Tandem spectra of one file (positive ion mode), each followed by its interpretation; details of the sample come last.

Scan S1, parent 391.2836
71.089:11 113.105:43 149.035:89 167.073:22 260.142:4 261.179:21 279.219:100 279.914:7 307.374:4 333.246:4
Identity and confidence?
Best ion formula, uncertain: C24H39O4+. This scan alone may not settle the call. Much of the strong signal is not assigned to this ion. Retention 75.5 min.

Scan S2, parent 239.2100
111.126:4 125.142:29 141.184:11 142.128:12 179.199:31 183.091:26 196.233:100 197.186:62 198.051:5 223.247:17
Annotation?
Ion formula C14H27N2O+; adduct and structure open. This scan alone may not settle the call. Much of the strong signal is not assigned to this ion. Retention 75.6 min.

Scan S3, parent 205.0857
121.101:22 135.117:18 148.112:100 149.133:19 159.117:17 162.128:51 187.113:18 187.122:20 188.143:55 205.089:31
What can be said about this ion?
Best ion formula, uncertain: C12H13O3+. This spectrum alone may not be enough to confirm it. Retention 75.6 min.

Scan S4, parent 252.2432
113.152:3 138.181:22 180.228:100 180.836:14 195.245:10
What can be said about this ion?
Ion formula C15H30N3+; adduct and structure open. This scan alone may not settle the call. Much of the strong signal is not assigned to this ion. Retention 75.9 min.

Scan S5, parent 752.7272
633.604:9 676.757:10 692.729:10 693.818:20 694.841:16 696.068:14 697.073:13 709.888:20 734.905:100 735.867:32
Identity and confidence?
Best ion formula, uncertain: C51H94NO2+. Retention 75.9 min.

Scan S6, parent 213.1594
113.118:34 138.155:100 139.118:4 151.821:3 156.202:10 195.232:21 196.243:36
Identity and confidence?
Ion formula C11H21N2O2+; adduct and structure open. This scan alone may not settle the call. Much of the strong signal is not assigned to this ion. Retention 76.2 min.

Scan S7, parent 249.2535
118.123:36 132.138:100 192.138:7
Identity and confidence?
Fragments with one fitting formula: 132.138 C7H18NO+, 118.123 C6H16NO+. Retention 76.5 min.

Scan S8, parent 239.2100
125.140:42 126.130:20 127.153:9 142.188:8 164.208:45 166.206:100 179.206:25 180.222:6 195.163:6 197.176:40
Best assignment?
Ion formula C14H27N2O+; adduct and structure open. This scan alone may not settle the call. Much of the strong signal is not assigned to this ion. Retention 76.6 min.

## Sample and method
Species: Homo sapiens
MS platform: LTQ Orbitrap Velos
Study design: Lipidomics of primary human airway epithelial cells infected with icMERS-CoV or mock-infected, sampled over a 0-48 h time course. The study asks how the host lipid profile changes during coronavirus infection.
Material: primary human airway epithelial cells
Treatment: icMERS-CoV infection
Method: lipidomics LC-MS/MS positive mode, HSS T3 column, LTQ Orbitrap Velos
Time: 12 h
Study: Primary human airway epithelial cells lipidome response to an icMERS coronavirus MHAE003
MassIVE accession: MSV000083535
